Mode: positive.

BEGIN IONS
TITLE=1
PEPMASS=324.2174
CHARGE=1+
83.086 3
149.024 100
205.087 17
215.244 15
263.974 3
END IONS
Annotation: Likely Dipentyl phthalate, CCCCCOC(=O)c1ccccc1C(=O)OCCCCC or a close isomer (C18H26O4, [M+NH4]+). Likely class: Benzene and substituted derivatives. tR 3.4 min. CE 30.
Peak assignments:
  149.024 C8H5O3+

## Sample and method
Organism or sample type: Arabidopsis thaliana
MS platform: Thermo Q Exactive HF hybrid Orbitrap
Method: lipidomics, CSH C18, positive mode
Material: plant tissue
Dataset: Arabidopsis Nit1 knockout metabolomics
